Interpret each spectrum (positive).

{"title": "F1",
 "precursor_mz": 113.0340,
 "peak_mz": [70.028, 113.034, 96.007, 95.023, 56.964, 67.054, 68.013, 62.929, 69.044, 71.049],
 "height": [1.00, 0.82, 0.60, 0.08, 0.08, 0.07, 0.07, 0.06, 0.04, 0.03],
 "assignment": ["C3H4NO+ (HNCO lost)", "precursor", "C4H2NO2+ (NH3 lost)", "C4H3N2O+ (H2O lost)", "", "", "C3H2NO+ (CH3NO lost)", "", "", ""]}
ID: Tentatively Uracil, O=c1cc[nH]c(=O)[nH]1 (C4H4N2O2, [M+H]+). Likely class: Diazines. It comes off at 9.6 min.
Structure candidates for C4H4N2O2 [M+H]+, most likely first: 0.61 Uracil, O=c1cc[nH]c(=O)[nH]1; 0.39 not listed

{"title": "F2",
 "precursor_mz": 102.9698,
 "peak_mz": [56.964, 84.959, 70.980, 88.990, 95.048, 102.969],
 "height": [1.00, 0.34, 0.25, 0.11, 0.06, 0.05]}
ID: Likely calcium adduct ion: CaCH3O3+. It comes off at 9.6 min.

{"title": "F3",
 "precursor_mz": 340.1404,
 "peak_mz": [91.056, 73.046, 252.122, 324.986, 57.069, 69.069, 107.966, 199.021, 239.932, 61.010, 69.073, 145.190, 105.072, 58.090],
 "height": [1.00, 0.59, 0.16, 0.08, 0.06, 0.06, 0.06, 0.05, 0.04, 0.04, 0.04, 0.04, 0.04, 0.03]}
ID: By mass alone: 69.069 C5H9+, 57.069 C4H9+. It comes off at 9.6 min.

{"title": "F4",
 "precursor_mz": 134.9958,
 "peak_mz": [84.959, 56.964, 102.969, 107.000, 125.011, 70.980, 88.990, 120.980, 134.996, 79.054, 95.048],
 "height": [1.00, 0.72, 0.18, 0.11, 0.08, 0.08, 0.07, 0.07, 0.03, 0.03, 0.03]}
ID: Likely calcium adduct ion: CaC2H7O4+. It comes off at 9.6 min.

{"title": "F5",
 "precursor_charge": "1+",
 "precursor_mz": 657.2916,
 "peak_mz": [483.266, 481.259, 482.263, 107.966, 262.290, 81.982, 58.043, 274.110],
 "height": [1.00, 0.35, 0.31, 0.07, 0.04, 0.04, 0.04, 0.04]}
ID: The ion is C26H50NaO17+. Another ion of the same compound would help confirm this. It comes off at 9.6 min.

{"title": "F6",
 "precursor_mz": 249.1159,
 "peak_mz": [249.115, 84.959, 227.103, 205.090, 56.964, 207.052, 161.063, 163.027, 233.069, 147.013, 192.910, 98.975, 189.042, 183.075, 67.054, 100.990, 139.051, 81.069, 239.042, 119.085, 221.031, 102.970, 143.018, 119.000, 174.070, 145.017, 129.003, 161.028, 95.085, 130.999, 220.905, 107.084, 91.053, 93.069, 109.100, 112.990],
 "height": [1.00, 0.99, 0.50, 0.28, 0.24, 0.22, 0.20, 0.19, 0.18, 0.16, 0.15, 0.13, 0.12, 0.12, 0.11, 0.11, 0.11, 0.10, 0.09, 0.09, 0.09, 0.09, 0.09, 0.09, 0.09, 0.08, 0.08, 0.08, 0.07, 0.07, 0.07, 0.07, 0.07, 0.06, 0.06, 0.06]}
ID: By mass alone: 119.085 C9H11+, 109.100 C8H13+, 107.084 C8H11+, 95.085 C7H11+, 93.069 C7H9+, 91.053 C7H7+, 81.069 C6H9+, 67.054 C5H7+. It comes off at 9.6 min.

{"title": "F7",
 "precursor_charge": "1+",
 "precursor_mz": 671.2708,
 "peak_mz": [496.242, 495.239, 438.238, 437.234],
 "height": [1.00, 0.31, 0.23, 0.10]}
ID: The ion is C26H48NaO18+. Another ion of the same compound would help confirm this. Much of the strong signal is not assigned to this ion. It comes off at 9.6 min.

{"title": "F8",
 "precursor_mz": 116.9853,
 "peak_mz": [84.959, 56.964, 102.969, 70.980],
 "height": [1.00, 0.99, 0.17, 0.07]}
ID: Likely inorganic or metal-containing ion. It comes off at 9.6 min.

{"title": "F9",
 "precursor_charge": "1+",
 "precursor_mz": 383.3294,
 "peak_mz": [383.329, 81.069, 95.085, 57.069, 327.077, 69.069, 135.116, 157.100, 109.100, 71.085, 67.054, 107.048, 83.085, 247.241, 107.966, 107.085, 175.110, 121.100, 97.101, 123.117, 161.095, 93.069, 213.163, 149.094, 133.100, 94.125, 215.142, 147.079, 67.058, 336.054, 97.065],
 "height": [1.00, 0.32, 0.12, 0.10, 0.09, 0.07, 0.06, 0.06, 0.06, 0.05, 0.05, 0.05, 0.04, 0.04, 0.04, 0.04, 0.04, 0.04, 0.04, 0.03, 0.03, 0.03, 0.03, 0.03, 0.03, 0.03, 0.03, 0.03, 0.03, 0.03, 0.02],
 "assignment": ["precursor", "C6H9+", "C7H11+", "C4H9+", "", "C5H9+", "C10H15+", "C12H13+", "C8H13+", "C5H11+", "C5H7+", "C7H7O+", "C6H11+", "C18H31+", "", "C8H11+", "C12H15O+", "C9H13+", "C7H13+", "C9H15+", "C11H13O+", "C7H9+", "C16H21+", "C10H13O+", "C10H13+", "", "C15H19O+", "C10H11O+", "", "", "C6H9O+"]}
ID: [M+H]+ of C27H42O; a weak lead is 3,5-cholestadien-7-one, CC(C)CCCC(C)C1CCC2C3C(=O)C=C4C=CCCC4(C)C3CCC12C or something close to it. It comes off at 9.6 min.
Structure candidates for C27H42O [M+H]+, most likely first: 0.41 3,5-cholestadien-7-one, CC(C)CCCC(C)C1CCC2C3C(=O)C=C4C=CCCC4(C)C3CCC12C; 0.20 CC(C)CCCC(C)C1CCC2C3=CC=C4CC(=O)CCC4(C)C3CCC21C; 0.06 CC(C)CCCC(C)C1CCC2C3=CC(=O)C4CC=CCC4(C)C3CCC21C; 0.33 not listed

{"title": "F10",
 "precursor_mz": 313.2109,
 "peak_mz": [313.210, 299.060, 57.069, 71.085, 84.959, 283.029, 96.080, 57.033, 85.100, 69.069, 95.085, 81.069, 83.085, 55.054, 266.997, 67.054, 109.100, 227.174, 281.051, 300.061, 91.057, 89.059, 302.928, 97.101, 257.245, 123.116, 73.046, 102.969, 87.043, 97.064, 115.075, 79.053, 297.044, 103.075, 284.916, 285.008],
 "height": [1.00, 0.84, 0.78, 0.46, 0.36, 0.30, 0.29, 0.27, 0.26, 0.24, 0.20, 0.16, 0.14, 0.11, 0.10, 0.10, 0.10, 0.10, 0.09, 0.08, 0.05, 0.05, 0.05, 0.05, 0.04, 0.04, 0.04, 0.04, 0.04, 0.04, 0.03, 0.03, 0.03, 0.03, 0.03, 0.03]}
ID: By mass alone: 123.116 C9H15+, 109.100 C8H13+, 97.101 C7H13+, 96.080 C6H10N+, 95.085 C7H11+, 89.059 C4H9O2+, 85.100 C6H13+, 83.085 C6H11+, 81.069 C6H9+, 71.085 C5H11+, 69.069 C5H9+, 67.054 C5H7+, 57.069 C4H9+, 57.033 C3H5O+, 55.054 C4H7+. It comes off at 9.6 min.

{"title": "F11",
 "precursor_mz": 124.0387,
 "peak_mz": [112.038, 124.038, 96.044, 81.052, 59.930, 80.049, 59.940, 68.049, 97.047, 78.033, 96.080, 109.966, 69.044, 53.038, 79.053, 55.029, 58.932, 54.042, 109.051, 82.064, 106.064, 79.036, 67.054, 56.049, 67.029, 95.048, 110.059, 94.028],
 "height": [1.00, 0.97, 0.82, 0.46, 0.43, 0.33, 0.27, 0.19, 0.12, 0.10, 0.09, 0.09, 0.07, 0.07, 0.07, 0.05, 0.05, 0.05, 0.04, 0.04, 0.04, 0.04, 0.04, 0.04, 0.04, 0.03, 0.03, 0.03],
 "assignment": ["", "precursor", "C5H6NO+ (CO lost)", "", "", "C5H6N+ (CO2 lost)", "", "C4H6N+ (C2O2 lost)", "", "C5H4N+ (CH2O2 lost)", "", "", "", "C4H5+ (C2HNO2 lost)", "", "", "", "", "", "", "", "", "", "", "", "", "", ""]}
ID: Ion C6H6NO2+, likely [M+H]+ of C6H5NO2; structure open. It comes off at 9.7 min.
Structure candidates for C6H5NO2 [M+H]+, most likely first: 0.22 nicotinic acid, O=C(O)c1cccnc1; 0.11 5-hydroxypyridine-2-carbaldehyde, O=Cc1ccc(O)cn1; 0.67 not listed

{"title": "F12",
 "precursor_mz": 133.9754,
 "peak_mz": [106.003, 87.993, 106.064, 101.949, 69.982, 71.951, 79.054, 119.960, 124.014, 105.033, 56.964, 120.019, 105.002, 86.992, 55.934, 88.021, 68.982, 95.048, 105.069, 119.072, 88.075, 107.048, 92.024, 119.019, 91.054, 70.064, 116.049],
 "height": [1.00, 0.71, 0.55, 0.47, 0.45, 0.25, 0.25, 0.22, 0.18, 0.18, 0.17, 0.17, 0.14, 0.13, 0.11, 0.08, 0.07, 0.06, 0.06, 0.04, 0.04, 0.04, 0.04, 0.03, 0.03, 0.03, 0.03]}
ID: Mass differences fit CH4O to 101.949. It comes off at 9.7 min.

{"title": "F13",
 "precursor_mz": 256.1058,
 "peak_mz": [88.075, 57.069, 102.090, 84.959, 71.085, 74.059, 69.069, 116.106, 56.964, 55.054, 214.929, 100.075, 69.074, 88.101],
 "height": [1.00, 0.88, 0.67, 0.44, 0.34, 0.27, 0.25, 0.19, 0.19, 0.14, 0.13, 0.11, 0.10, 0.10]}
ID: By mass alone: 116.106 C6H14NO+, 102.090 C5H12NO+, 100.075 C5H10NO+, 88.075 C4H10NO+, 74.059 C3H8NO+, 71.085 C5H11+, 69.069 C5H9+, 57.069 C4H9+, 55.054 C4H7+. It comes off at 9.7 min.

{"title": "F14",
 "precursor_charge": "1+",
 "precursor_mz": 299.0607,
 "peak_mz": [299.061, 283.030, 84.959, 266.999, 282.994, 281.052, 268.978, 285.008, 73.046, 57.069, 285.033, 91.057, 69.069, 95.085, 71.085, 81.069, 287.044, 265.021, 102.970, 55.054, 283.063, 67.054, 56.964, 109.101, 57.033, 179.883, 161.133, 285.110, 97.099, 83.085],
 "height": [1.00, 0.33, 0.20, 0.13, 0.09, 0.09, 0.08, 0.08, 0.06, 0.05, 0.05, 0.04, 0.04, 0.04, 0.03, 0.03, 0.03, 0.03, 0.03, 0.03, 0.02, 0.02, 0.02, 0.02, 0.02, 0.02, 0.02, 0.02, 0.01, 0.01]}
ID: By mass alone: 95.085 C7H11+, 81.069 C6H9+, 71.085 C5H11+, 69.069 C5H9+, 67.054 C5H7+, 57.069 C4H9+, 57.033 C3H5O+, 55.054 C4H7+. It comes off at 9.7 min.

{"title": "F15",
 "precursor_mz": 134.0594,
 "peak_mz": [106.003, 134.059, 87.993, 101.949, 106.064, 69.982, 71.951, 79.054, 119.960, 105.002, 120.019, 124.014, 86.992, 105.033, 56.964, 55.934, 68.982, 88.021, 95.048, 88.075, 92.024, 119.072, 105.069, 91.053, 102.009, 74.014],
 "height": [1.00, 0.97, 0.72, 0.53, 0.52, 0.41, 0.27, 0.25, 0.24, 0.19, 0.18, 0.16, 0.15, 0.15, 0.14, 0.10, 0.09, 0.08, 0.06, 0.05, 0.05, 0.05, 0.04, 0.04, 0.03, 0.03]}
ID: The ion is C8H8NO+. Another ion of the same compound would help confirm this. Much of the strong signal is not assigned to this ion. It comes off at 9.7 min.

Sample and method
Sample origin: Homo sapiens
MS platform: Orbitrap Fusion Lumos
Extract: cold ethanol protein precipitation
Material: plasma (NIST RM 8231 suite)
Method: C18 HSS T3, positive mode
Group: suite 2 material A
Dataset: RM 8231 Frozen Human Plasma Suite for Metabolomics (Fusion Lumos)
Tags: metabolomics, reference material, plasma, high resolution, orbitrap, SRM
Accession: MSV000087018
